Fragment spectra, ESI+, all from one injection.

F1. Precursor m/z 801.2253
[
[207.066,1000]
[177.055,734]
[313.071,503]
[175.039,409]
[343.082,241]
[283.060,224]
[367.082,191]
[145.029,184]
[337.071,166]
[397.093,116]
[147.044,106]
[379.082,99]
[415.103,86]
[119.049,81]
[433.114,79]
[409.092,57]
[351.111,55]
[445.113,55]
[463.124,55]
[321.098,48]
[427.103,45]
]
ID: [M+H]+ of C38H40O19; a weak lead is 6'''-O-Sinapoylsaponarin, COc1cc(C=CC(=O)OCC2OC(Oc3cc4oc(-c5ccc(O)cc5)cc(=O)c4c(O)c3C3OC(CO)C(O)C(O)C3O)C(O)C(O)C2O)cc(OC)c1O or something close to it. Likely class: Flavonoids. Confidence 0.52. Retention time: 2.6 min.
Ranked candidates for C38H40O19 [M+H]+: 6'''-O-Sinapoylsaponarin, COc1cc(C=CC(=O)OCC2OC(Oc3cc4oc(-c5ccc(O)cc5)cc(=O)c4c(O)c3C3OC(CO)C(O)C(O)C3O)C(O)C(O)C2O)cc(OC)c1O 0.15 | 2''-O-(6-sinapoylglucosyl)isovitexin, COc1cc(C=CC(=O)OCC2OC(OC3C(c4c(O)cc5oc(-c6ccc(O)cc6)cc(=O)c5c4O)OC(CO)C(O)C3O)C(O)C(O)C2O)cc(OC)c1O 0.09 | other 0.76
Fragment ions: 463.124 C22H23O11+ | 445.113 C22H21O10+ | 433.114 C21H21O10+ | 427.103 C22H19O9+ | 415.103 C21H19O9+ | 409.092 C22H17O8+ | 397.093 C21H17O8+ | 379.082 C21H15O7+ | 367.082 C20H15O7+ | 343.082 C18H15O7+ | 337.071 C19H13O6+ | 321.098 C16H17O7+ | 313.071 C17H13O6+ | 283.060 C16H11O5+ | 207.066 C11H11O4+ | 177.055 C10H9O3+ | 175.039 C10H7O3+ | 147.044 C9H7O2+ | 145.029 C9H5O2+ | 119.049 C8H7O+

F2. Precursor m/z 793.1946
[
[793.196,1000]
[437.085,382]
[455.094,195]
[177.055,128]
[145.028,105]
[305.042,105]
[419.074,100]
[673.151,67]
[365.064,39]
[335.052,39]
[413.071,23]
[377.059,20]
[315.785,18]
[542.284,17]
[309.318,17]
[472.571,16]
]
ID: [M+Na]+ of C37H38O18; a weak lead is 6'''-Feruloylsaponarin, COc1cc(C=CC(=O)OCC2OC(Oc3cc4oc(-c5ccc(O)cc5)cc(=O)c4c(O)c3C3OC(CO)C(O)C(O)C3O)C(O)C(O)C2O)ccc1O or something close to it. Likely class: Flavonoids. Confidence 0.53. Retention time: 2.7 min.
Ranked candidates for C37H38O18 [M+Na]+: 2''-O-(6-feruloylglucosyl)isovitexin, COc1cc(C=CC(=O)OCC2OC(OC3C(c4c(O)cc5oc(-c6ccc(O)cc6)cc(=O)c5c4O)OC(CO)C(O)C3O)C(O)C(O)C2O)ccc1O 0.27 | 6'''-Feruloylsaponarin, COc1cc(C=CC(=O)OCC2OC(Oc3cc4oc(-c5ccc(O)cc5)cc(=O)c4c(O)c3C3OC(CO)C(O)C(O)C3O)C(O)C(O)C2O)ccc1O 0.12 | other 0.61
Fragment ions: 793.196 C37H38NaO18+ (precursor) | 673.151 C33H30NaO14+ | 455.094 C21H20NaO10+ | 437.085 C21H18NaO9+ | 419.074 C21H16NaO8+ | 365.064 C18H14NaO7+ | 335.052 C17H12NaO6+ | 305.042 C16H10NaO5+ | 177.055 C10H9O3+ | 145.028 C9H5O2+

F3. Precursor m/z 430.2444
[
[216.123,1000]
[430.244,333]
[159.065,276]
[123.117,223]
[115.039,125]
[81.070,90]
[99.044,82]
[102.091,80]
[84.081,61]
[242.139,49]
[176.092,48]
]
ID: Likely COC(=O)CCC(=O)OCCN1C(C)(C)CC(OC(=O)CCC(=O)OC)CC1(C)C (C21H35NO8, [M+H]+). Likely class: Carboxylic acids and derivatives. Confidence 0.78. Retention time: 2.6 min.
Ranked candidates for C21H35NO8 [M+H]+: COC(=O)CCC(=O)OCCN1C(C)(C)CC(OC(=O)CCC(=O)OC)CC1(C)C 0.78 | other 0.22
Fragment ions: 430.244 C21H36NO8+ (precursor) | 242.139 C12H20NO4+ | 216.123 C10H18NO4+ | 176.092 C7H14NO4+ | 159.065 C7H11O4+ (*CCOC(=O)CCC(=O)OC) | 123.117 C9H15+ | 115.039 C5H7O3+ (*C(=O)CCC(=O)OC) | 102.091 C5H12NO+ | 99.044 C5H7O2+ | 84.081 C5H10N+ tetrahydropyridinium (piperidine type) | 81.070 C6H9+

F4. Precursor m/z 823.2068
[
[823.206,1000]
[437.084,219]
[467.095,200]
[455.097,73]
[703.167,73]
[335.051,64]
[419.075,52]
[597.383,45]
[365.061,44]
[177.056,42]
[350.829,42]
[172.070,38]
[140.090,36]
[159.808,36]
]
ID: [M+Na]+ of C38H40O19; a weak lead is 6'''-O-Sinapoylsaponarin, COc1cc(C=CC(=O)OCC2OC(Oc3cc4oc(-c5ccc(O)cc5)cc(=O)c4c(O)c3C3OC(CO)C(O)C(O)C3O)C(O)C(O)C2O)cc(OC)c1O or something close to it. Likely class: Flavonoids. Confidence 0.52. Retention time: 2.6 min.
Ranked candidates for C38H40O19 [M+Na]+: 6'''-O-Sinapoylsaponarin, COc1cc(C=CC(=O)OCC2OC(Oc3cc4oc(-c5ccc(O)cc5)cc(=O)c4c(O)c3C3OC(CO)C(O)C(O)C3O)C(O)C(O)C2O)cc(OC)c1O 0.09 | 2''-O-(6-sinapoylglucosyl)isovitexin, COc1cc(C=CC(=O)OCC2OC(OC3C(c4c(O)cc5oc(-c6ccc(O)cc6)cc(=O)c5c4O)OC(CO)C(O)C3O)C(O)C(O)C2O)cc(OC)c1O 0.06 | other 0.85
Fragment ions: 823.206 C38H40NaO19+ (precursor) | 467.095 C22H20NaO10+ | 437.084 C21H18NaO9+

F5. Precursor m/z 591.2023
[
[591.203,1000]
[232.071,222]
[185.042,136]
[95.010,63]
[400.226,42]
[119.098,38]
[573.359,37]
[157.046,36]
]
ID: Likely formula C27H36O13 ([M+Na]+, ion C27H36NaO13+). A better scan would help confirm this. Confidence 0.74. Retention time: 2.4 min.
Ranked candidates for C27H36O13 [M+Na]+: Guaiacylglycerol beta-sinapyl ether 7-O-glucoside, COc1cc(C(OC2OC(CO)C(O)C(O)C2O)C(CO)Oc2c(OC)cc(C=CCO)cc2OC)ccc1O 0.33 | COc1cc(C=CCO)ccc1OC(CO)C(OC1OC(CO)C(O)C(O)C1O)c1cc(OC)c(O)c(OC)c1 0.10 | Citrusin B, COc1cc(C(O)C(CO)Oc2c(OC)cc(C=CCO)cc2OC)ccc1OC1OC(CO)C(O)C(O)C1O 0.04 | other 0.53
Fragment ions: 591.203 C27H36NaO13+ (precursor) | 400.226 C24H32O5+• | 232.071 C11H13NaO4+• | 185.042 C6H10NaO5+ | 95.010 C3H4NaO2+

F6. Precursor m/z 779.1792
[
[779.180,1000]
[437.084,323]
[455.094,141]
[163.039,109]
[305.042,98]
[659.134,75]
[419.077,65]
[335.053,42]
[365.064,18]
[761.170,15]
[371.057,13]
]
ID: [M+Na]+ of C36H36O18; a weak lead is Isovitexin 7-O-(6'''-caffeoyl)-glucopyranoside, O=C(C=Cc1ccc(O)c(O)c1)OCC1OC(Oc2cc3oc(-c4ccc(O)cc4)cc(=O)c3c(O)c2C2OC(CO)C(O)C(O)C2O)C(O)C(O)C1O or something close to it. Likely class: Flavonoids. Confidence 0.53. Retention time: 2.5 min.
Ranked candidates for C36H36O18 [M+Na]+: Isovitexin 7-O-(6'''-caffeoyl)-glucopyranoside, O=C(C=Cc1ccc(O)c(O)c1)OCC1OC(Oc2cc3oc(-c4ccc(O)cc4)cc(=O)c3c(O)c2C2OC(CO)C(O)C(O)C2O)C(O)C(O)C1O 0.13 | O=C(C=Cc1ccc(O)c(O)c1)OCC1OC(OC2C(c3c(O)cc4oc(-c5ccc(O)cc5)cc(=O)c4c3O)OC(CO)C(O)C2O)C(O)C(O)C1O 0.06 | other 0.81
Fragment ions: 779.180 C36H36NaO18+ (precursor) | 761.170 C36H34NaO17+ (H2O lost) | 659.134 C32H28NaO14+ | 455.094 C21H20NaO10+ | 437.084 C21H18NaO9+ | 419.077 C23H15O8+ | 335.053 C17H12NaO6+ | 305.042 C16H10NaO5+ | 163.039 C9H7O3+

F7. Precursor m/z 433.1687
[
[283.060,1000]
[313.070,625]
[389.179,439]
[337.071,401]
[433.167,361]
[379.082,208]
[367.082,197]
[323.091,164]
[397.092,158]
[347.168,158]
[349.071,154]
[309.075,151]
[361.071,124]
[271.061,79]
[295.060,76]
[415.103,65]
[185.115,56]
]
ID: Tentative composition C17H30NaO11+. Some main peaks are unassigned, so the spectrum may be mixed. Retention time: 2.6 min.

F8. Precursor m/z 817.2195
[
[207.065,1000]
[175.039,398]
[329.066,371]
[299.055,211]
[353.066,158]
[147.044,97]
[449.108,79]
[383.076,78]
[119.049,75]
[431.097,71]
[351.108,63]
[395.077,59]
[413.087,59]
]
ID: [M+H]+ of C38H40O20; a weak lead is 7-O-(6-sinapoylglucosyl)isoorientin, COc1cc(C=CC(=O)OCC2OC(Oc3cc4oc(-c5ccc(O)c(O)c5)cc(=O)c4c(O)c3C3OC(CO)C(O)C(O)C3O)C(O)C(O)C2O)cc(OC)c1O or something close to it. Likely class: Flavonoids. Confidence 0.53. Retention time: 2.4 min.
Ranked candidates for C38H40O20 [M+H]+: 7-O-(6-sinapoylglucosyl)isoorientin, COc1cc(C=CC(=O)OCC2OC(Oc3cc4oc(-c5ccc(O)c(O)c5)cc(=O)c4c(O)c3C3OC(CO)C(O)C(O)C3O)C(O)C(O)C2O)cc(OC)c1O 0.27 | other 0.73
Fragment ions: 449.108 C21H21O11+ | 431.097 C21H19O10+ | 413.087 C21H17O9+ | 395.077 C21H15O8+ | 383.076 C20H15O8+ | 353.066 C19H13O7+ | 351.108 C17H19O8+ | 329.066 C17H13O7+ | 299.055 C16H11O6+ | 207.065 C11H11O4+ | 175.039 C10H7O3+ | 147.044 C9H7O2+ | 119.049 C8H7O+

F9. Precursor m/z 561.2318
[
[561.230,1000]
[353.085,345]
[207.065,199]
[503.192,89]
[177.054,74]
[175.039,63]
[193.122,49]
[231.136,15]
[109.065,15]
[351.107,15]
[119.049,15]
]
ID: Likely formula C27H38O11 ([M+Na]+, ion C27H38NaO11+). Confidence 0.79. Retention time: 2.8 min.
Fragment ions: 561.230 C27H38NaO11+ (precursor) | 353.085 C14H18NaO9+ | 351.107 C17H19O8+ | 231.136 C13H20NaO2+ | 207.065 C11H11O4+ | 193.122 C12H17O2+ | 177.054 C10H9O3+ | 175.039 C10H7O3+ | 119.049 C8H7O+ | 109.065 C7H9O+

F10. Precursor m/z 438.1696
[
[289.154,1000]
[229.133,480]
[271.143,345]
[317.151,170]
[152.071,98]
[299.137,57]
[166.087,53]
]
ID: Tentative formulas, best first: C20H28N3O6S+ (100% of fragment height). Top candidate: [M+H]+ of C20H27N3O6S. If C20H28N3O6S+: fragments: 317.151 C17H21N2O4+, 289.154 C16H21N2O3+, 271.143 C16H19N2O2+, 229.133 C14H17N2O+, 166.087 C9H12NO2+, 152.071 C8H10NO2+. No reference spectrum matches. Retention time: 2.4 min.

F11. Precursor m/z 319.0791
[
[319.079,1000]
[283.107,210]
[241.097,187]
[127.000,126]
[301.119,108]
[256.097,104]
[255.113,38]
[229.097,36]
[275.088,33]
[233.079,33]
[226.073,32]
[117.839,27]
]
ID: The ion is C14H16NaO7+. This ion alone may not settle the call. Retention time: 2.6 min.

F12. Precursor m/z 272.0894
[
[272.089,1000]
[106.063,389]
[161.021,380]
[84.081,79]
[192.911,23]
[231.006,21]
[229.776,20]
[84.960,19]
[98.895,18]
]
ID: Likely formula C13H15NO4 ([M+Na]+, ion C13H15NNaO4+). Confidence 0.77. Retention time: 2.6 min.
Ranked candidates for C13H15NO4 [M+Na]+: 1-(3-hydroxybenzoyl)piperidine-2-carboxylic acid, O=C(O)C1CCCCN1C(=O)c1cccc(O)c1 0.17 | other 0.83
Fragment ions: 272.089 C13H15NNaO4+ (precursor) | 161.021 C7H6NaO3+ | 106.063 C5H9NNa+ | 84.081 C5H10N+

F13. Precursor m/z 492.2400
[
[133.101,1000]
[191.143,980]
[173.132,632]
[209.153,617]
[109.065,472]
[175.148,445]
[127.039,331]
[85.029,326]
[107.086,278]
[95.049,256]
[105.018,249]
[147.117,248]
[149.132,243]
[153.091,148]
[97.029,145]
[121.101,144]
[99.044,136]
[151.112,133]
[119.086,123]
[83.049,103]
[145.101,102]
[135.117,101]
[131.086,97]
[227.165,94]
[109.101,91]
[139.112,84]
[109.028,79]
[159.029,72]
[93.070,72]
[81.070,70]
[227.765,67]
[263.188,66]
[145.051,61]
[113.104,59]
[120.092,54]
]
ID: By mass alone: 173.132 C13H17+, 149.132 C11H17+, 147.117 C11H15+, 145.101 C11H13+, 139.112 C9H15O+, 135.117 C10H15+, 133.101 C10H13+, 131.086 C10H11+, 127.039 C6H7O3+, 121.101 C9H13+, 119.086 C9H11+, 109.101 C8H13+, 107.086 C8H11+, 105.018 C3H5O4+, 97.029 C5H5O2+, 95.049 C6H7O+, 93.070 C7H9+, 85.029 C4H5O2+, 83.049 C5H7O+, 81.070 C6H9+. Tentative formulas, best first: C29H34NO6+ (100% of fragment height). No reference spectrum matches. Retention time: 2.5 min.

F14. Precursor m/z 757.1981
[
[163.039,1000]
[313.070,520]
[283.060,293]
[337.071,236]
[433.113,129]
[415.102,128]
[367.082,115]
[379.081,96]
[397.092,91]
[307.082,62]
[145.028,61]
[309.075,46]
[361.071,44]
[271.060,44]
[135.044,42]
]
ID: [M+H]+ of C36H36O18; a weak lead is O=C(C=Cc1ccc(O)c(O)c1)OCC1OC(OC2C(c3c(O)cc4oc(-c5ccc(O)cc5)cc(=O)c4c3O)OC(CO)C(O)C2O)C(O)C(O)C1O or something close to it. Likely class: Flavonoids. Confidence 0.53. Retention time: 2.5 min.
Ranked candidates for C36H36O18 [M+H]+: O=C(C=Cc1ccc(O)c(O)c1)OCC1OC(OC2C(c3c(O)cc4oc(-c5ccc(O)cc5)cc(=O)c4c3O)OC(CO)C(O)C2O)C(O)C(O)C1O 0.23 | Isovitexin 7-O-(6'''-caffeoyl)-glucopyranoside, O=C(C=Cc1ccc(O)c(O)c1)OCC1OC(Oc2cc3oc(-c4ccc(O)cc4)cc(=O)c3c(O)c2C2OC(CO)C(O)C(O)C2O)C(O)C(O)C1O 0.08 | other 0.69
Fragment ions: 433.113 C21H21O10+ | 415.102 C21H19O9+ | 397.092 C21H17O8+ | 379.081 C21H15O7+ | 367.082 C20H15O7+ | 361.071 C21H13O6+ | 337.071 C19H13O6+ | 313.070 C17H13O6+ | 309.075 C18H13O5+ | 307.082 C15H15O7+ | 283.060 C16H11O5+ | 271.060 C15H11O5+ | 163.039 C9H7O3+ | 145.028 C9H5O2+ | 135.044 C8H7O2+

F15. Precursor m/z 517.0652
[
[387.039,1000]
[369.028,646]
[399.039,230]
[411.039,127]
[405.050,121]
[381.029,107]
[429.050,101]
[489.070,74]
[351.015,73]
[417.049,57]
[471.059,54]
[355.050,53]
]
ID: Tentative formulas, best first: C20H21O14S+ (98% of fragment height). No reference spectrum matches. Retention time: 2.5 min.

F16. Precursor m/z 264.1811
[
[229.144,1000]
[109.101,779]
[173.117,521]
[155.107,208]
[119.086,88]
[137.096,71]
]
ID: Tentatively the lipid MG 9:1;O (C12H22O5, [M+NH4]+). Confidence 0.57. Retention time: 2.7 min.
Fragment ions: 229.144 C12H21O4+ (H2O + NH3 lost) | 173.117 C9H17O3+ (C3H9NO2 lost) | 155.107 C9H15O2+ | 137.096 C9H13O+ | 119.086 C9H11+ | 109.101 C8H13+

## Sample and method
Organism or sample type: Cucumis melo (melon)
Acquired on: Q Exactive
Sample: time: 5 days; treatment: untreated control; material: leaves
Project: bacterized leaves
Tags: Leaves changes after bacterization
